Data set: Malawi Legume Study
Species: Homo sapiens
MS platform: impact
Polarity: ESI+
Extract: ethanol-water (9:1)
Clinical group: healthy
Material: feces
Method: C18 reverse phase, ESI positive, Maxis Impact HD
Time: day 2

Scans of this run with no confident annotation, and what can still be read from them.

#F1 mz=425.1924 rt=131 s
120.079 | 13;
132.082 | 13 [C9H10N+];
162.085 | 18;
169.098 | 16 [C8H13N2O2+];
195.066 | 14;
198.093 | 18 [C13H12NO+];
246.115 | 14;
263.138 | 16 [C14H19N2O3+ (loss of C7H6N4O)];
264.122 | 66;
282.110 | 12;
341.154 | 38 [C20H17N6+ (loss of CH8O4)];
342.149 | 13;
363.004 | 14;
365.215 | 19;
389.172 | 93 [C21H21N6O2+ (loss of 2 H2O)];
407.176 | 50;
408.190 | 13;
425.191 | 100 [precursor]
Ion formula probably C21H25N6O4+. This scan alone may not settle the call. Confidence 0.79.

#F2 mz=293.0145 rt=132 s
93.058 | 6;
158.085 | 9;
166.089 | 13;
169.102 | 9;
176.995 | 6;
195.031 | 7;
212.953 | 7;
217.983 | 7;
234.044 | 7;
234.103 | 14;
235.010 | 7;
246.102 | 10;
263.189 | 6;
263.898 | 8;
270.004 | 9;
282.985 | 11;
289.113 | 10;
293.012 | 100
Ion formula probably C9H10N4NaO2S2+. This scan alone may not settle the call.

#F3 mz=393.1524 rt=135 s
215.081 | 4 [C12H11N2O2+ (loss of C4H10N4O4)];
216.088 | 73;
217.093 | 9;
218.102 | 6 [C9H16NO5+ (loss of C7H5N5O)];
225.064 | 5;
228.090 | 3;
230.103 | 6;
240.087 | 26;
241.091 | 8;
246.100 | 3;
258.098 | 5;
268.083 | 5;
300.108 | 38 [C14H14N5O3+ (loss of C2H7NO3)];
301.110 | 4;
349.008 | 3;
361.124 | 6 [C15H17N6O5+ (loss of CH4O)];
375.145 | 7;
393.152 | 100 [precursor]
[M+H]+ of C16H20N6O6; best candidate, uncertain: COC(=O)NC(C(=O)OC)C(O)Cc1c(C)nc2n(C)c3nc[nH]c3c(=O)n12. Class: Carboxylic acids and derivatives. Confidence 0.63.
Possible structures for C16H20N6O6 [M+H]+ (probability): 0.63 COC(=O)NC(C(=O)OC)C(O)Cc1c(C)nc2n(C)c3nc[nH]c3c(=O)n12 | 0.03 COC(=O)NC(CC(O)c1c(C)nc2n(C)c3nc[nH]c3c(=O)n12)C(=O)OC (in silico) | 0.34 something else

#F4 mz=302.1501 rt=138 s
114.053 | 10;
116.071 | 9 [C5H10NO2+ (loss of C11H10N2O)];
117.062 | 4;
130.069 | 6;
132.080 | 25 [C9H10N+ (loss of C7H10N2O3)];
133.082 | 9;
144.081 | 11 [C10H10N+ (loss of C6H10N2O3)];
159.092 | 91 [C10H11N2+ (loss of C6H9NO3)];
160.091 | 5;
170.061 | 7 [C11H8NO+ (loss of C5H12N2O2)];
171.072 | 10;
173.078 | 4;
257.129 | 6 [C15H17N2O2+ (loss of CH3NO)];
284.918 | 4;
285.074 | 8;
285.124 | 100 [C16H17N2O3+ (loss of NH3)];
286.127 | 25;
302.151 | 50 [precursor]
[M+H]+ of C16H19N3O3; probably trp-pro, NC(Cc1c[nH]c2ccccc12)C(=O)N1CCCC1C(=O)O or a near isomer. Class: Carboxylic acids and derivatives. Confidence 0.88.
Possible structures for C16H19N3O3 [M+H]+ (probability): 0.88 trp-pro, NC(Cc1c[nH]c2ccccc12)C(=O)N1CCCC1C(=O)O | 0.12 something else

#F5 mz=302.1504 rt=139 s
114.054 | 15 [C5H8NO2+ (loss of C11H12N2O)];
115.058 | 4;
116.070 | 16 [C5H10NO2+ (loss of C11H10N2O)];
117.063 | 5;
130.064 | 15 [C9H8N+ (loss of C7H12N2O3)];
132.081 | 35 [C9H10N+ (loss of C7H10N2O3)];
142.067 | 14;
143.069 | 4;
144.080 | 9 [C10H10N+ (loss of C6H10N2O3)];
159.092 | 89 [C10H11N2+ (loss of C6H9NO3)];
160.092 | 8;
170.058 | 11;
171.063 | 4;
255.115 | 3;
257.121 | 6;
285.123 | 100 [C16H17N2O3+ (loss of NH3)];
286.126 | 16;
302.151 | 60 [precursor]
[M+H]+ of C16H19N3O3; probably trp-pro, NC(Cc1c[nH]c2ccccc12)C(=O)N1CCCC1C(=O)O or a near isomer. Class: Carboxylic acids and derivatives. Confidence 0.88.
Possible structures for C16H19N3O3 [M+H]+ (probability): 0.88 trp-pro, NC(Cc1c[nH]c2ccccc12)C(=O)N1CCCC1C(=O)O | 0.12 something else

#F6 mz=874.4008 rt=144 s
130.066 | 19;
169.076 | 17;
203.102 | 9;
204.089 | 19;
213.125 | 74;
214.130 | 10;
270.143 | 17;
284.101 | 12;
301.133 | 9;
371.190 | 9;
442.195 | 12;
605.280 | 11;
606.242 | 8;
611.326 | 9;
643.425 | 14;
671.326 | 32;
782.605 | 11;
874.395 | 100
Precursor loses C8H13NO5 to 671.326. By mass alone: 130.066 C9H8N+.

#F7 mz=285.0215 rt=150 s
92.050 | 10 [C6H6N+ (loss of C4H4ClN3O2S)];
108.044 | 19 [C6H6NO+ (loss of C4H4ClN3OS)];
111.074 | 6;
129.123 | 6;
155.916 | 4;
156.011 | 100 [C6H6NO2S+ (loss of C4H4ClN3)];
171.004 | 5 [C8H8ClS+ (loss of C2H2N4O2)];
174.982 | 4;
212.089 | 4;
227.122 | 4;
256.932 | 5;
258.120 | 5;
264.106 | 6;
267.062 | 5;
275.121 | 5;
282.881 | 4;
283.156 | 4;
285.020 | 70 [precursor]
[M+H]+ of C10H9ClN4O2S; best candidate, uncertain: Sulfachloropyridazine, Nc1ccc(S(=O)(=O)Nc2ccc(Cl)nn2)cc1. Class: Benzene and substituted derivatives. Confidence 0.58.
Possible structures for C10H9ClN4O2S [M+H]+ (probability): 0.58 Sulfachloropyridazine, Nc1ccc(S(=O)(=O)Nc2ccc(Cl)nn2)cc1 | 0.35 Sulfaclozine, Nc1ccc(S(=O)(=O)Nc2cncc(Cl)n2)cc1 | 0.04 sulfachlorpyrazine, Nc1ccc(S(=O)(=O)Nc2cnc(Cl)cn2)cc1 | 0.03 something else

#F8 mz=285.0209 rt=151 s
92.049 | 4 [C6H6N+ (loss of C4H4ClN3O2S)];
102.946 | 3;
108.044 | 31 [C6H6NO+ (loss of C4H4ClN3OS)];
110.063 | 3;
124.993 | 3;
125.135 | 3;
130.018 | 3;
155.961 | 3;
156.011 | 100 [C6H6NO2S+ (loss of C4H4ClN3)];
158.010 | 3;
166.017 | 3;
191.181 | 3;
223.078 | 3;
234.113 | 3;
257.131 | 3;
276.135 | 3;
281.079 | 3;
285.022 | 41 [precursor]
[M+H]+ of C10H9ClN4O2S; best candidate, uncertain: Sulfachloropyridazine, Nc1ccc(S(=O)(=O)Nc2ccc(Cl)nn2)cc1. Class: Benzene and substituted derivatives. Confidence 0.58.
Possible structures for C10H9ClN4O2S [M+H]+ (probability): 0.58 Sulfachloropyridazine, Nc1ccc(S(=O)(=O)Nc2ccc(Cl)nn2)cc1 | 0.37 Sulfaclozine, Nc1ccc(S(=O)(=O)Nc2cncc(Cl)n2)cc1 | 0.05 something else

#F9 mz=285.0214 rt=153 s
74.930 | 8;
92.048 | 8;
155.982 | 12;
156.013 | 100 [C6H6NO2S+ (loss of C4H4ClN3)];
157.015 | 10;
159.011 | 8;
164.988 | 8 [C4H6ClN2OS+ (loss of C6H4N2O)];
202.020 | 11 [C7H9ClN3S+ (loss of C3HNO2)];
216.034 | 26;
227.123 | 8;
232.026 | 8;
234.043 | 9;
239.039 | 8;
260.952 | 8;
262.039 | 13;
272.041 | 8;
280.047 | 10;
285.019 | 55 [precursor]
[M+H]+ of C10H9ClN4O2S; best candidate, uncertain: Sulfachloropyridazine, Nc1ccc(S(=O)(=O)Nc2ccc(Cl)nn2)cc1. Class: Benzene and substituted derivatives. Confidence 0.58.
Possible structures for C10H9ClN4O2S [M+H]+ (probability): 0.58 Sulfachloropyridazine, Nc1ccc(S(=O)(=O)Nc2ccc(Cl)nn2)cc1 | 0.26 Sulfaclozine, Nc1ccc(S(=O)(=O)Nc2cncc(Cl)n2)cc1 | 0.16 something else

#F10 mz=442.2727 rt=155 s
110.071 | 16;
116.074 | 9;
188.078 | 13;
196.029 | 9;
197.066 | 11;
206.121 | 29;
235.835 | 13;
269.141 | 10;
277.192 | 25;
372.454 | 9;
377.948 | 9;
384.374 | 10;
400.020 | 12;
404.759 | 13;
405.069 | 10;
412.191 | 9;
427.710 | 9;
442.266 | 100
Ion formula probably C25H36N3O4+. This scan alone may not settle the call.

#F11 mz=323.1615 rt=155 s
124.074 | 21;
125.078 | 13;
136.061 | 9 [C4H10NO4+ (loss of C12H13NO)];
136.076 | 14 [C8H10NO+ (loss of C8H13NO4)];
164.070 | 100 [C9H10NO2+ (loss of C7H13NO3)];
166.168 | 11;
182.056 | 8;
182.080 | 76 [C9H12NO3+ (loss of C7H11NO2)];
183.090 | 12;
188.996 | 8;
197.952 | 8;
228.904 | 8;
245.132 | 8;
287.972 | 9;
314.002 | 8;
315.199 | 8;
319.164 | 10;
321.116 | 9
Ion formula probably C16H23N2O5+. Confidence 0.61.

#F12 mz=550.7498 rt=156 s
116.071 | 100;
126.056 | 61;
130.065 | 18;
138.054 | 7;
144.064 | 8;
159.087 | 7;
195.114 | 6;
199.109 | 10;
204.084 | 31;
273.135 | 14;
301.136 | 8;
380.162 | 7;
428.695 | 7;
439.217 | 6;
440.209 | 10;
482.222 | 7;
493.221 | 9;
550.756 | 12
By mass alone: 130.065 C9H8N+, 126.056 C6H8NO2+, 116.071 C5H10NO2+.

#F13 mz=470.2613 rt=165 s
84.043 | 19;
101.071 | 24 [C4H9N2O+];
138.070 | 7;
183.114 | 35 [C9H15N2O2+];
211.087 | 8 [C13H11N2O+];
211.109 | 16 [C10H15N2O3+];
242.153 | 29 [C16H20NO+];
243.135 | 38 [C11H19N2O4+];
244.130 | 7 [C10H18N3O4+];
260.163 | 40;
283.065 | 8;
311.179 | 9;
339.166 | 100 [C15H23N4O5+ (loss of C6H13NO2)];
340.169 | 11;
341.173 | 9;
451.088 | 8;
452.249 | 11 [C21H34N5O6+ (loss of H2O)];
470.261 | 24 [precursor]
Ion formula probably C21H36N5O7+. Confidence 0.83.

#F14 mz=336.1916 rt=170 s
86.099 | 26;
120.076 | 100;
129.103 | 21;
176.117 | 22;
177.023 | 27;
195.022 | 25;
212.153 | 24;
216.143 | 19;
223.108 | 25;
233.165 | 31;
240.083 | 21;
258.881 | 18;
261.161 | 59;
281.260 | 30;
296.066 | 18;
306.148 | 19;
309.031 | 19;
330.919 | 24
Ion formula probably C17H26N3O4+.

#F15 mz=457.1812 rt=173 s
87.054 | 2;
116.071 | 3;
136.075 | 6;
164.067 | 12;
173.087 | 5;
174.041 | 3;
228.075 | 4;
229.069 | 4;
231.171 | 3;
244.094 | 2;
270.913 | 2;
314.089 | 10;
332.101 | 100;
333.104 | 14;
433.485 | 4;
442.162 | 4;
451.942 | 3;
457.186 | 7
Not annotated.
